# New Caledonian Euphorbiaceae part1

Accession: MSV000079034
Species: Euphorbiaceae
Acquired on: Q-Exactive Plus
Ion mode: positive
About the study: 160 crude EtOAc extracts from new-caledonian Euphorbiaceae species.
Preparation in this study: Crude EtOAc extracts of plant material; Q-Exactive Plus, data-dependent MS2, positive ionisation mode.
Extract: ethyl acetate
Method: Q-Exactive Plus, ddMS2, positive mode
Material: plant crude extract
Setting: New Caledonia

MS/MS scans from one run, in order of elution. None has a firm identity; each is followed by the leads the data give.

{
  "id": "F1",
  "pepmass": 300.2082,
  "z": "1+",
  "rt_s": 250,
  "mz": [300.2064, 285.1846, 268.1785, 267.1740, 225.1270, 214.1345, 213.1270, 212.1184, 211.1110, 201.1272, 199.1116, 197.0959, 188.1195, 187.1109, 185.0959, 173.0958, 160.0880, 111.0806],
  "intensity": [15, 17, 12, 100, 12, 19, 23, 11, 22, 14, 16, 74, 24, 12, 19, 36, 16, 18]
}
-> Likely calcium adduct ion: CaC14H32N2O2+. Confidence 0.53.

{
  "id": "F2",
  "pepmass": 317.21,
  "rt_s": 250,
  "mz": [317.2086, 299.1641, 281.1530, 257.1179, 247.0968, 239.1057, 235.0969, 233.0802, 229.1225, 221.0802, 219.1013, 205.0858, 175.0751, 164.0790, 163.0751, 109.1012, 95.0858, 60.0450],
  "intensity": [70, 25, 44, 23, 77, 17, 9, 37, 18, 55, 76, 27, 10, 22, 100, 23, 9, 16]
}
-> Fragments with one fitting formula: 109.1012 C8H13+, 95.0858 C7H11+, 60.0450 C2H6NO+. No formula scored well. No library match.

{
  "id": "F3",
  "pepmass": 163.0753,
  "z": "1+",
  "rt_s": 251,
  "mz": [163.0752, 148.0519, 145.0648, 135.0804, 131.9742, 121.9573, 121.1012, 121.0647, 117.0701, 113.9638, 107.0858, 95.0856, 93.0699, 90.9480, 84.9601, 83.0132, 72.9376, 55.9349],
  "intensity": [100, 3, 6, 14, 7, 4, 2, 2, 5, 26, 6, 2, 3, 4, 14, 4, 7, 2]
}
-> Fragments with one fitting formula: 135.0804 C9H11O+, 121.0647 C8H9O+, 117.0701 C9H9+, 107.0858 C8H11+, 93.0699 C7H9+, 83.0132 C4H3O2+. No formula scored well. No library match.

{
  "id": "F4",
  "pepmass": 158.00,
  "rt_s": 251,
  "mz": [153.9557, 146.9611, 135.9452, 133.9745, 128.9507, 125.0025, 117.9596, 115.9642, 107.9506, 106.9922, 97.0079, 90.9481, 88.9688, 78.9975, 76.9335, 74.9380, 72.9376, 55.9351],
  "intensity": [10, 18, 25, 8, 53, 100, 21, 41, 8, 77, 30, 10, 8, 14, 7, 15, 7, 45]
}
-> Reads as inorganic or metal-containing ion. Confidence 0.80.

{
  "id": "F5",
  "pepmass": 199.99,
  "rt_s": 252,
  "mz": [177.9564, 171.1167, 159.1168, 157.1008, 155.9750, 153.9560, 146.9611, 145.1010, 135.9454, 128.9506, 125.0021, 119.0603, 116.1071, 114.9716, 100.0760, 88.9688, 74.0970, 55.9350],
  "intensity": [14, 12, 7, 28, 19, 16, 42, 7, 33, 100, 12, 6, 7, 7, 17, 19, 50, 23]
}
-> Likely iron adduct ion: FeC4H13O3Cl+. Confidence 0.94.

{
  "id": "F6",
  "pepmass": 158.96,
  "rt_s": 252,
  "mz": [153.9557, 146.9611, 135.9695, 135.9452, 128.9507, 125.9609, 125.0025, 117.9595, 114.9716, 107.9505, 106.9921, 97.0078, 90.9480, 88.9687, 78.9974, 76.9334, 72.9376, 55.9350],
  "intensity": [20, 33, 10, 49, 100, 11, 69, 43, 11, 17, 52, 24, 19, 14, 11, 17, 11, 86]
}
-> Reads as inorganic or metal-containing ion. Confidence 0.80.

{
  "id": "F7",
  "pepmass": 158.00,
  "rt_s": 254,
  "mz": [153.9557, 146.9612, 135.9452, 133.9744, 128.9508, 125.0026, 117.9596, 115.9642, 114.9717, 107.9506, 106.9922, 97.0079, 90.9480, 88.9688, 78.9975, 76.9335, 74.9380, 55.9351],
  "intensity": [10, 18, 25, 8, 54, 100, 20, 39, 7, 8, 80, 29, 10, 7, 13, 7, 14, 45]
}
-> Reads as inorganic or metal-containing ion. Confidence 0.80.

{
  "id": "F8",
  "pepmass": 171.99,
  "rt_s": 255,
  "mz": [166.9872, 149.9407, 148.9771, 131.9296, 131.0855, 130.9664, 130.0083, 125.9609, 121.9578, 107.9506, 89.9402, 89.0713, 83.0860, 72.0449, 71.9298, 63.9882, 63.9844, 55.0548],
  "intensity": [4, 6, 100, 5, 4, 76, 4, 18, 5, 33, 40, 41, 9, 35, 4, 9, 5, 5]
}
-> Reads as inorganic or metal-containing ion. Confidence 0.80.
